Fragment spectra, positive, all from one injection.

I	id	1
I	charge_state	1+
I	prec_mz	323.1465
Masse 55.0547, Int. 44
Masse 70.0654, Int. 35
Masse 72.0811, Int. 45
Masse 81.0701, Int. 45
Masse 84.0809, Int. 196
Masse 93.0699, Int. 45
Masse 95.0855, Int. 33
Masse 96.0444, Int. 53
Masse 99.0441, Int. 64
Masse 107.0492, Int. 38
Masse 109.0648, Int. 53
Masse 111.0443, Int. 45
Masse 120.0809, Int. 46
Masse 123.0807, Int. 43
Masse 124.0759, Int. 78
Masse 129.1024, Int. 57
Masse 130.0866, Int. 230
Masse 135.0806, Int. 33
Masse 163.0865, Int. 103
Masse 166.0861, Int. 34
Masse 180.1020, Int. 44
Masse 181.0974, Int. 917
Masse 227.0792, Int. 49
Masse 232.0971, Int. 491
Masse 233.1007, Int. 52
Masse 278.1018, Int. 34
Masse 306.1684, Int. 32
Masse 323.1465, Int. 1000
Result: Small ions: 130.0866 C6H12NO2+, 129.1024 C6H13N2O+, 124.0759 C7H10NO+, 109.0648 C7H9O+, 99.0441 C5H7O2+, 96.0444 C5H6NO+, 84.0809 C5H10N+. Tentative formulas, best first: C13H19N6O4+ 0.22. Eluted at 2.5 min.

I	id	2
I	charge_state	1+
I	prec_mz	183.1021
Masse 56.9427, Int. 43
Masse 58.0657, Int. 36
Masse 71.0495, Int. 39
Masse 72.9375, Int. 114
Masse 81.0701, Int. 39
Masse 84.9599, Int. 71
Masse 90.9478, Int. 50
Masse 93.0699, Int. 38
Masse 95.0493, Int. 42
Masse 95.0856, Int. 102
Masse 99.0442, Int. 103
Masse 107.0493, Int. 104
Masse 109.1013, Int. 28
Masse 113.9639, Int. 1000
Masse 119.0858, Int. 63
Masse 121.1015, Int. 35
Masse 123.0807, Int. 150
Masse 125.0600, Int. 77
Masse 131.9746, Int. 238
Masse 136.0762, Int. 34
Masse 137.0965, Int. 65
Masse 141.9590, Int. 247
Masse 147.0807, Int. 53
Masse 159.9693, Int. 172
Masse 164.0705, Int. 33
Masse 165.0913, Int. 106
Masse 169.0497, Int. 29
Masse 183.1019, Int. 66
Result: Reads as inorganic or metal-containing ion. Eluted at 2.6 min.

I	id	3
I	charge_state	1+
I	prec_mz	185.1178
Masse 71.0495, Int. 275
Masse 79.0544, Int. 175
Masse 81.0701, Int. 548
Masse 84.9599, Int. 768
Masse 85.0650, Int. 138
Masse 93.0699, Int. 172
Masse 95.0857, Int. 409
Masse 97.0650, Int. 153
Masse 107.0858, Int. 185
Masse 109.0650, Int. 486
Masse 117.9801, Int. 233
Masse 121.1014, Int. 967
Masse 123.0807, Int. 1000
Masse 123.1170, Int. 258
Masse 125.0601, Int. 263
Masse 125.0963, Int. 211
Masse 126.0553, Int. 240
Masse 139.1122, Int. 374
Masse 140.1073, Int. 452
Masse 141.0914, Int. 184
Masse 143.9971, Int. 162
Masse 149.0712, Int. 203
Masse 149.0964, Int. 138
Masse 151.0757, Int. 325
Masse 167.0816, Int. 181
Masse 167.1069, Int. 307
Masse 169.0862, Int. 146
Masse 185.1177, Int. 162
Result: Losses from the precursor: H2O to 167.1069, CH2O2 to 139.1122, C2H4O2 to 125.0963, CH2O2 + H2O to 121.1014. Small ions: 141.0914 C8H13O2+, 140.1073 C8H14NO+, 139.1122 C9H15O+, 126.0553 C6H8NO2+, 125.0963 C8H13O+, 125.0601 C7H9O2+, 123.1170 C9H15+, 123.0807 C8H11O+, 121.1014 C9H13+, 109.0650 C7H9O+, 107.0858 C8H11+, 97.0650 C6H9O+, 95.0857 C7H11+, 93.0699 C7H9+, 85.0650 C5H9O+, 81.0701 C6H9+, 79.0544 C6H7+, 71.0495 C4H7O+. Eluted at 2.5 min.

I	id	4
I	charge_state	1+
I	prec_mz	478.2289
Masse 69.0339, Int. 397 C4H5O+
Masse 70.0655, Int. 149
Masse 72.0810, Int. 90
Masse 84.0809, Int. 107
Masse 85.0285, Int. 287 C4H5O2+
Masse 86.0966, Int. 199
Masse 87.0443, Int. 374 C4H7O2+
Masse 89.0599, Int. 335 C4H9O2+
Masse 90.0631, Int. 112
Masse 97.0286, Int. 591 C5H5O2+
Masse 107.0493, Int. 687 C7H7O+
Masse 115.0392, Int. 1000 C5H7O3+
Masse 116.0426, Int. 70
Masse 116.0710, Int. 80
Masse 127.0392, Int. 101 C6H7O3+
Masse 131.0497, Int. 66 C9H7O+
Masse 133.0498, Int. 638 C5H9O4+
Masse 133.0862, Int. 109 C6H13O3+
Masse 149.0598, Int. 346 C9H9O2+
Masse 149.0964, Int. 350 C10H13O+
Masse 150.0765, Int. 149 C5H12NO4+
Masse 173.0965, Int. 183 C12H13O+
Masse 185.0964, Int. 96 C13H13O+
Masse 191.1069, Int. 130 C12H15O2+
Masse 203.0709, Int. 134 C12H11O3+
Masse 215.1066, Int. 93 C14H15O2+
Masse 222.0841, Int. 65
Masse 245.1175, Int. 119 C15H17O3+
Result: Tentatively CC(CCc1ccc(O)cc1)OC1OC(COC2OCC(O)(CO)C2O)C(O)C(O)C1O or a related isomer (C21H32O11, [M+NH4]+). Likely class: Fatty Acyls. Eluted at 2.6 min.
Chance of each structure for C21H32O11 [M+NH4]+: CC(CCc1ccc(O)cc1)OC1OC(COC2OCC(O)(CO)C2O)C(O)C(O)C1O (0.60); CC(CCc1ccc(O)cc1)OC1OC(COC2OC(CO)C(O)C2O)C(O)C(O)C1O (0.06); CC(CCc1ccc(O)cc1)OC1OC(COC2OCC(O)C(O)C2O)C(O)C(O)C1O (0.03); something else (0.31)

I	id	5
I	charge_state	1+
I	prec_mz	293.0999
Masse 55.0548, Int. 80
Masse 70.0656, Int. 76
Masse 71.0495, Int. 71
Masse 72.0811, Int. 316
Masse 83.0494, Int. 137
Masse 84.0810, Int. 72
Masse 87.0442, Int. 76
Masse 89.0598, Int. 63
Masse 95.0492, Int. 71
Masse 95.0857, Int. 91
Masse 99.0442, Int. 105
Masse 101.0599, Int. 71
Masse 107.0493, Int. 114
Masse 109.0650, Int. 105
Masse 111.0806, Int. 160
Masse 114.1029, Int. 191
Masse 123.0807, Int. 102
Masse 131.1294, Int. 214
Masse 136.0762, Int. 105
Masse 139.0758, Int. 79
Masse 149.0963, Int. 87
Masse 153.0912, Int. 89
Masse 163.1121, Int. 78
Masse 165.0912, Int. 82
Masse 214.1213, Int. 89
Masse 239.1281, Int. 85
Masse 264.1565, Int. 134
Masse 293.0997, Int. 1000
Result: Small ions: 163.1121 C11H15O+, 149.0963 C10H13O+, 136.0762 C8H10NO+, 131.1294 C5H15N4+, 123.0807 C8H11O+, 114.1029 C5H12N3+, 111.0806 C7H11O+, 109.0650 C7H9O+, 107.0493 C7H7O+, 101.0599 C5H9O2+, 99.0442 C5H7O2+, 95.0857 C7H11+, 95.0492 C6H7O+, 89.0598 C4H9O2+, 87.0442 C4H7O2+, 84.0810 C5H10N+, 83.0494 C5H7O+, 72.0811 C4H10N+, 71.0495 C4H7O+, 70.0656 C4H8N+, 55.0548 C4H7+. Eluted at 2.5 min.

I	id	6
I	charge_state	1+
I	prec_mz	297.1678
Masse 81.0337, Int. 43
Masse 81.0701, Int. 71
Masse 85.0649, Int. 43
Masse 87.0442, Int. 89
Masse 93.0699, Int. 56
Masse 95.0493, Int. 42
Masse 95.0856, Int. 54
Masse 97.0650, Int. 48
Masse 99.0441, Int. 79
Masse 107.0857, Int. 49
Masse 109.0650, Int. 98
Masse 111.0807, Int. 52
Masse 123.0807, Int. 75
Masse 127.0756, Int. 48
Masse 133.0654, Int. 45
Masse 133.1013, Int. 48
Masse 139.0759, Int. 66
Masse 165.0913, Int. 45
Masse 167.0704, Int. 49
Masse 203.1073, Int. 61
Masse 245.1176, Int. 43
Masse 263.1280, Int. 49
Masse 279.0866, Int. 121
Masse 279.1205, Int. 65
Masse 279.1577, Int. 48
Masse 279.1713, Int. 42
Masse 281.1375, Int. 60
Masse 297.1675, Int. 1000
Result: Losses from the precursor: H2O to 279.1577. Small ions: 133.1013 C10H13+, 127.0756 C7H11O2+, 111.0807 C7H11O+, 107.0857 C8H11+, 99.0441 C5H7O2+, 97.0650 C6H9O+, 95.0856 C7H11+, 95.0493 C6H7O+, 93.0699 C7H9+, 87.0442 C4H7O2+, 85.0649 C5H9O+, 81.0701 C6H9+, 81.0337 C5H5O+. Eluted at 2.6 min.

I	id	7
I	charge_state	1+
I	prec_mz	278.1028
Masse 69.0701, Int. 65 C5H9+
Masse 86.0966, Int. 486
Masse 95.0854, Int. 82 C7H11+
Masse 97.0650, Int. 165 C6H9O+
Masse 99.0439, Int. 91 C5H7O2+
Masse 107.0491, Int. 128 C7H7O+
Masse 108.0445, Int. 181 C6H6NO+
Masse 109.0650, Int. 74 C7H9O+
Masse 115.0753, Int. 79 C6H11O2+
Masse 120.0808, Int. 109 C8H10N+
Masse 121.0649, Int. 66 C8H9O+
Masse 123.0801, Int. 81 C8H11O+
Masse 124.0873, Int. 411
Masse 125.0596, Int. 64 C7H9O2+
Masse 133.0649, Int. 70 C9H9O+
Masse 137.0458, Int. 71
Masse 138.0550, Int. 80 C7H8NO2+
Masse 156.0116, Int. 334
Masse 161.0593, Int. 82 C10H9O2+
Masse 181.0498, Int. 302 C9H9O4+
Masse 190.0862, Int. 64 C11H12NO2+
Masse 204.0442, Int. 781
Masse 207.1375, Int. 84
Masse 215.1271, Int. 99
Masse 221.0812, Int. 385 C12H13O4+
Masse 232.0970, Int. 1000 C13H14NO3+
Masse 233.1000, Int. 119
Masse 278.1021, Int. 146 C14H16NO5+ (precursor)
Result: Ion formula probably C14H16NO5+. Eluted at 2.6 min.

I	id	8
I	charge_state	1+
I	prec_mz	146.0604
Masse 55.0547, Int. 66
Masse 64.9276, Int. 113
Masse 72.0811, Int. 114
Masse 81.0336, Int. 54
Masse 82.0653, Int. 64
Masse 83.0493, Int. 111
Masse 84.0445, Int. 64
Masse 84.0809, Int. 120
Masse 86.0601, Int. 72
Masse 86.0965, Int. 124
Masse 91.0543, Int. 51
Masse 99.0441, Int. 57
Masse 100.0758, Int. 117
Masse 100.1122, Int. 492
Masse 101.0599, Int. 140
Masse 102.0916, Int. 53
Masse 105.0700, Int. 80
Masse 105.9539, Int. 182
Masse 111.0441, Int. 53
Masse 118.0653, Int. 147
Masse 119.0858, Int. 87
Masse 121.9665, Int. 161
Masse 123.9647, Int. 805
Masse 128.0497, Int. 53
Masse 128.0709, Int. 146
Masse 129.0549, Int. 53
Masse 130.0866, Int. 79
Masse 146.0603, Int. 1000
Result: Ion formula probably C9H8NO+. Much of the strong signal is not assigned to this ion. Eluted at 2.5 min.

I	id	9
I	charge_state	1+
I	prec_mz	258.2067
Masse 72.0811, Int. 198 C4H10N+
Masse 86.0967, Int. 147 C5H12N+
Masse 97.0650, Int. 289 C6H9O+
Masse 99.0442, Int. 277 C5H7O2+
Masse 101.0599, Int. 270 C5H9O2+
Masse 111.0807, Int. 835 C7H11O+
Masse 117.0702, Int. 196 C9H9+
Masse 118.0865, Int. 159 C5H12NO2+
Masse 121.1015, Int. 146 C9H13+
Masse 123.0807, Int. 151 C8H11O+
Masse 125.0964, Int. 346 C8H13O+
Masse 142.0866, Int. 216 C7H12NO2+
Masse 161.0962, Int. 177
Masse 163.1119, Int. 150 C11H15O+
Masse 165.0914, Int. 304
Masse 177.1274, Int. 187 C12H17O+
Masse 179.1071, Int. 302
Masse 181.1227, Int. 183 C11H17O2+
Masse 183.1021, Int. 213
Masse 189.0914, Int. 215
Masse 195.1022, Int. 311
Masse 205.1225, Int. 224
Masse 207.1021, Int. 422
Masse 223.1333, Int. 256
Masse 225.1126, Int. 389
Masse 240.1962, Int. 444 C14H26NO2+
Masse 243.1229, Int. 600
Masse 258.2067, Int. 1000 C14H28NO3+ (precursor)
Result: Ion C14H28NO3+, likely [M+H]+ of C14H27NO3; structure open. Eluted at 2.6 min.
Chance of each structure for C14H27NO3 [M+H]+: CC1NC(CCCCCCCC(=O)O)CCC1O (0.12); something else (0.88)

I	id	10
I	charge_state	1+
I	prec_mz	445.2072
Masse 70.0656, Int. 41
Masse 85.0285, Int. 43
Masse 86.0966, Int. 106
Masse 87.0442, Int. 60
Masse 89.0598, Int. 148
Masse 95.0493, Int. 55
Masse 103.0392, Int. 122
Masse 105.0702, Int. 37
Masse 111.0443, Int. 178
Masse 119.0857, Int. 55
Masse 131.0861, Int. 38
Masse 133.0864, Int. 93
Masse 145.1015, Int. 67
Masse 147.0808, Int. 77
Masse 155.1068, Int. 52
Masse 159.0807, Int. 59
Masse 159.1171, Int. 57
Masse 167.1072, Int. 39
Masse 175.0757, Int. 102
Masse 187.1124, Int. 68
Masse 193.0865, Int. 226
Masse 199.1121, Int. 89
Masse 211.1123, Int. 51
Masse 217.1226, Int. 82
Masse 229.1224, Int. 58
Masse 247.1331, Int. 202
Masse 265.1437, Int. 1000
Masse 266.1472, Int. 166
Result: Losses from the precursor: C6H12O6 to 265.1437. Small ions: 159.1171 C12H15+, 155.1068 C9H15O2+, 145.1015 C11H13+, 133.0864 C6H13O3+, 119.0857 C9H11+, 111.0443 C6H7O2+, 103.0392 C4H7O3+, 95.0493 C6H7O+, 89.0598 C4H9O2+, 87.0442 C4H7O2+, 86.0966 C5H12N+. Eluted at 2.5 min.

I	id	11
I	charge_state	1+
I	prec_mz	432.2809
Masse 85.0286, Int. 33
Masse 87.0442, Int. 52 C4H7O2+
Masse 89.0598, Int. 1000 C4H9O2+ (*CCOCCO)
Masse 90.0632, Int. 38
Masse 131.0706, Int. 22
Masse 133.0863, Int. 577 C6H13O3+ (*CCOCCOCCO)
Masse 134.0895, Int. 36
Masse 145.0498, Int. 22
Masse 177.1125, Int. 120 C8H17O4+ (*CCOCCOCCOCCO)
Masse 415.2540, Int. 81 C18H39O10+
Result: [M+NH4]+ of C18H38O10, probably Nonaethylene glycol, OCCOCCOCCOCCOCCOCCOCCOCCOCCO. Likely class: Organooxygen compounds. Eluted at 2.5 min.
Chance of each structure for C18H38O10 [M+NH4]+: Nonaethylene glycol, OCCOCCOCCOCCOCCOCCOCCOCCOCCO (0.87); something else (0.13)

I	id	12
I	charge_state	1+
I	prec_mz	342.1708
Masse 58.0656, Int. 679 C3H8N+
Masse 70.0655, Int. 187 C4H8N+
Masse 72.0811, Int. 106 C4H10N+
Masse 81.0337, Int. 104 C5H5O+
Masse 84.0810, Int. 106 C5H10N+
Masse 86.0966, Int. 387 C5H12N+
Masse 99.0442, Int. 122 C5H7O2+
Masse 101.0601, Int. 85 C5H9O2+
Masse 105.0335, Int. 187 C7H5O+
Masse 109.0650, Int. 99 C7H9O+
Masse 116.0708, Int. 238 C5H10NO2+
Masse 127.0756, Int. 100 C7H11O2+
Masse 133.0866, Int. 76
Masse 137.0964, Int. 81 C9H13O+
Masse 161.0964, Int. 80 C11H13O+
Masse 163.0755, Int. 282 C10H11O2+
Masse 180.0659, Int. 173 C9H10NO3+
Masse 184.0974, Int. 80 C9H14NO3+
Masse 199.1811, Int. 145
Masse 229.1550, Int. 148
Masse 237.0918, Int. 66 C16H13O2+
Masse 265.0862, Int. 305 C17H13O3+
Masse 266.0894, Int. 114
Masse 282.0888, Int. 85 C17H14O4+•
Masse 297.1124, Int. 587 C18H17O4+
Masse 298.1170, Int. 98
Masse 299.1283, Int. 82 C18H19O4+
Masse 342.1707, Int. 1000 C20H24NO4+ (precursor)
Result: Ion formula C20H24NO4+; adduct and structure open. Likely class: Aporphines. Eluted at 2.5 min.
Chance of each structure for C20H23NO4 [M+H]+: Magnoflorine, COc1cc2c3c(c1[O-])-c1c(ccc(OC)c1O)CC3[N+](C)(C)CC2 (0.30); something else (0.70)

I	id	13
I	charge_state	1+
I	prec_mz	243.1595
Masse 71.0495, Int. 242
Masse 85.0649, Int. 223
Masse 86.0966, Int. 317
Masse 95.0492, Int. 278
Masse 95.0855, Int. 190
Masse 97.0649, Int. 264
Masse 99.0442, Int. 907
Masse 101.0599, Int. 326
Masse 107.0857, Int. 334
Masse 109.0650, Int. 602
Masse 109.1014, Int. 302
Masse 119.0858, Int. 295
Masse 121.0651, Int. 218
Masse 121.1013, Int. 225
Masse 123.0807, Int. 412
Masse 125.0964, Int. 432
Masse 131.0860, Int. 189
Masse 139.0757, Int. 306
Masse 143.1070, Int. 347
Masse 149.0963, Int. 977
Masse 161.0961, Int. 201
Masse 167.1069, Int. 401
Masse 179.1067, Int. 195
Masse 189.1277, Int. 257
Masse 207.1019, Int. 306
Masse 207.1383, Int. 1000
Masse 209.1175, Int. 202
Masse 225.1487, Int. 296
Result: Losses from the precursor: H2O to 225.1487, 2 H2O to 207.1383, 3 H2O to 189.1277. Small ions: 143.1070 C8H15O2+, 125.0964 C8H13O+, 123.0807 C8H11O+, 121.1013 C9H13+, 109.1014 C8H13+, 109.0650 C7H9O+, 107.0857 C8H11+, 101.0599 C5H9O2+, 99.0442 C5H7O2+, 97.0649 C6H9O+, 95.0855 C7H11+, 95.0492 C6H7O+, 86.0966 C5H12N+, 85.0649 C5H9O+, 71.0495 C4H7O+. Eluted at 2.5 min.

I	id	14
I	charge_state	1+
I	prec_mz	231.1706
Masse 55.0548, Int. 70 C4H7+
Masse 62.0605, Int. 42 C2H8NO+
Masse 72.0811, Int. 1000 C4H10N+
Masse 73.0845, Int. 50
Masse 86.0966, Int. 619 C5H12N+
Masse 87.0999, Int. 35
Masse 99.0442, Int. 43 C5H7O2+
Masse 101.0599, Int. 43 C5H9O2+
Masse 107.0857, Int. 34
Masse 112.0758, Int. 64 C6H10NO+
Masse 123.0808, Int. 35
Masse 132.1022, Int. 83 C6H14NO2+
Masse 135.0808, Int. 35
Masse 151.1118, Int. 43 C10H15O+
Masse 153.0914, Int. 41 C9H13O2+
Masse 155.0706, Int. 52
Masse 169.0863, Int. 75
Masse 170.1177, Int. 44 C9H16NO2+
Masse 179.1070, Int. 66
Masse 181.0864, Int. 48
Masse 195.1021, Int. 48
Masse 196.1338, Int. 90 C11H18NO2+
Masse 197.0815, Int. 34
Masse 197.1176, Int. 77
Masse 214.1443, Int. 204 C11H20NO3+
Masse 214.1804, Int. 57
Masse 215.1280, Int. 49
Masse 231.1702, Int. 48 C11H23N2O3+ (precursor)
Result: Ion C11H23N2O3+, likely [M+H]+ of C11H22N2O3; structure open. Likely class: Carboxylic acids and derivatives. Eluted at 2.6 min.
Chance of each structure for C11H22N2O3 [M+H]+: Valylleucine, CC(C)CC(NC(=O)C(N)C(C)C)C(=O)O (0.17); ValylIsoleucine, CCC(C)C(NC(=O)C(N)C(C)C)C(=O)O (0.11); something else (0.72)

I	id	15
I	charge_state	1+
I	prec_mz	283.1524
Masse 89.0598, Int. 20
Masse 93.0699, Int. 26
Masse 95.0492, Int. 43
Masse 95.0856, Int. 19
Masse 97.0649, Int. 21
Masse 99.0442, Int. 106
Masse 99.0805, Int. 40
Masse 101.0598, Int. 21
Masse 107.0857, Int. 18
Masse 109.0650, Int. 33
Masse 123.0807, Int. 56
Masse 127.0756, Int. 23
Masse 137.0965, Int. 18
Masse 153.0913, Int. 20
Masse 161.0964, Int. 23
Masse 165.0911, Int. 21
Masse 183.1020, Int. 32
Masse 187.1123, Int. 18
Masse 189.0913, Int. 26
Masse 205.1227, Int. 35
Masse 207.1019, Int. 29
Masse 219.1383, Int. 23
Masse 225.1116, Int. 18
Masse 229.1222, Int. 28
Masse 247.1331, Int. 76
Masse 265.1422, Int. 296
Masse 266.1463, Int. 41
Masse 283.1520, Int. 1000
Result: Losses from the precursor: H2O to 265.1422. Small ions: 127.0756 C7H11O2+, 123.0807 C8H11O+, 109.0650 C7H9O+, 107.0857 C8H11+, 101.0598 C5H9O2+, 99.0805 C6H11O+, 99.0442 C5H7O2+, 97.0649 C6H9O+, 95.0856 C7H11+, 95.0492 C6H7O+, 93.0699 C7H9+, 89.0598 C4H9O2+. Tentative formulas, best first: C13H24NaO5+ 0.11. Eluted at 2.5 min.

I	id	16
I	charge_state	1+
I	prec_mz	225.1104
Masse 71.0495, Int. 181 C4H7O+
Masse 85.0650, Int. 298 C5H9O+
Masse 93.0700, Int. 313 C7H9+
Masse 99.0441, Int. 421 C5H7O2+
Masse 105.0701, Int. 124 C8H9+
Masse 107.0857, Int. 199 C8H11+
Masse 109.0650, Int. 162 C7H9O+
Masse 109.1014, Int. 147 C8H13+
Masse 119.0858, Int. 198 C9H11+
Masse 121.0651, Int. 188 C8H9O+
Masse 121.1015, Int. 244 C9H13+
Masse 123.0807, Int. 474 C8H11O+
Masse 125.0964, Int. 147 C8H13O+
Masse 131.0859, Int. 201 C10H11+
Masse 133.1015, Int. 189 C10H13+
Masse 139.0758, Int. 131 C8H11O2+
Masse 141.0913, Int. 125 C8H13O2+
Masse 149.0964, Int. 371 C10H13O+
Masse 151.1119, Int. 158 C10H15O+
Masse 153.0913, Int. 110 C9H13O2+
Masse 161.1326, Int. 138
Masse 165.0549, Int. 182
Masse 167.1068, Int. 186 C10H15O2+
Masse 191.1069, Int. 149
Masse 207.1384, Int. 208
Masse 209.1174, Int. 166
Masse 209.1539, Int. 226
Masse 225.1100, Int. 1000 C10H18NaO4+ (precursor)
Result: Ion formula probably C10H18NaO4+. This spectrum alone may not be enough to confirm it. Eluted at 2.5 min.

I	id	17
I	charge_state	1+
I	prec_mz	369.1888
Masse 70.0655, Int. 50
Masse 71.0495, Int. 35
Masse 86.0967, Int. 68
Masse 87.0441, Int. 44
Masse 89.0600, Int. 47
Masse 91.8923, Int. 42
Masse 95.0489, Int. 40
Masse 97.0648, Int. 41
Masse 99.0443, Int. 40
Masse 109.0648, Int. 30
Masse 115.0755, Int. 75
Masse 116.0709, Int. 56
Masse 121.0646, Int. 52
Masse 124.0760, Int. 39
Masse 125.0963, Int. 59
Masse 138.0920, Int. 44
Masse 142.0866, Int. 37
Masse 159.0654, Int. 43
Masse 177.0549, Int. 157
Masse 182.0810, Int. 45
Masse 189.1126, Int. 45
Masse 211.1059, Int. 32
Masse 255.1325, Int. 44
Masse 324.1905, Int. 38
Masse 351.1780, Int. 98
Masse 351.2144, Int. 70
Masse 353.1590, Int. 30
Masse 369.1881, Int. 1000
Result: Losses from the precursor: H2O to 351.1780. Small ions: 142.0866 C7H12NO2+, 138.0920 C8H12NO+, 125.0963 C8H13O+, 124.0760 C7H10NO+, 116.0709 C5H10NO2+, 115.0755 C6H11O2+, 109.0648 C7H9O+, 99.0443 C5H7O2+, 97.0648 C6H9O+, 89.0600 C4H9O2+, 87.0441 C4H7O2+, 86.0967 C5H12N+, 71.0495 C4H7O+, 70.0655 C4H8N+. Eluted at 2.6 min.

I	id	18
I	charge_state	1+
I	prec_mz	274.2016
Masse 83.0857, Int. 342 C6H11+
Masse 84.0810, Int. 471 C5H10N+
Masse 86.0965, Int. 216 C5H12N+
Masse 95.0492, Int. 208 C6H7O+
Masse 97.0649, Int. 302 C6H9O+
Masse 101.0598, Int. 296 C5H9O2+
Masse 111.0806, Int. 223 C7H11O+
Masse 112.0759, Int. 827 C6H10NO+
Masse 123.0807, Int. 256 C8H11O+
Masse 127.0756, Int. 245 C7H11O2+
Masse 130.0655, Int. 252 C9H8N+
Masse 130.0866, Int. 541 C6H12NO2+
Masse 139.0759, Int. 239 C8H11O2+
Masse 140.0710, Int. 867 C7H10NO2+
Masse 146.0925, Int. 525
Masse 159.0918, Int. 315
Masse 181.0862, Int. 774
Masse 193.1227, Int. 208 C12H17O2+
Masse 202.0867, Int. 1000
Masse 205.1227, Int. 498
Masse 221.1170, Int. 325
Masse 223.0968, Int. 256
Masse 223.1332, Int. 574
Masse 239.1281, Int. 423
Masse 241.1436, Int. 424
Masse 256.1333, Int. 352
Masse 257.1275, Int. 401
Masse 259.1542, Int. 261
Result: Ion C14H28NO4+, likely [M+H]+ of C14H27NO4; structure open. A better scan would help confirm this. Eluted at 2.5 min.

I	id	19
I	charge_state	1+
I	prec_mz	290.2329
Masse 72.0811, Int. 173
Masse 83.0493, Int. 167 C5H7O+
Masse 99.0442, Int. 353 C5H7O2+
Masse 101.0599, Int. 174 C5H9O2+
Masse 104.0529, Int. 233
Masse 109.0651, Int. 153 C7H9O+
Masse 109.1013, Int. 152 C8H13+
Masse 118.0865, Int. 229
Masse 121.1014, Int. 149 C9H13+
Masse 123.0807, Int. 244 C8H11O+
Masse 127.0756, Int. 471 C7H11O2+
Masse 128.0709, Int. 258
Masse 133.1014, Int. 162 C10H13+
Masse 141.0913, Int. 169 C8H13O2+
Masse 146.0636, Int. 145
Masse 151.1122, Int. 191 C10H15O+
Masse 153.0910, Int. 325 C9H13O2+
Masse 167.1067, Int. 158
Masse 169.0861, Int. 347
Masse 174.0764, Int. 158
Masse 175.0797, Int. 244
Masse 191.1434, Int. 145 C13H19O+
Masse 195.1019, Int. 259
Masse 209.1175, Int. 143
Masse 209.1539, Int. 1000 C13H21O2+
Masse 227.1642, Int. 339 C13H23O3+
Masse 237.1124, Int. 371
Masse 255.1229, Int. 328
Result: Ion formula probably C15H32NO4+. Eluted at 2.5 min.

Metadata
Sample origin: Homo sapiens
Instrument: Q Exactive
Study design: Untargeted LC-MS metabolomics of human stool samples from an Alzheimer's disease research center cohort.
Sample: material: stool
Project: U19 Stanford ADRC Samples
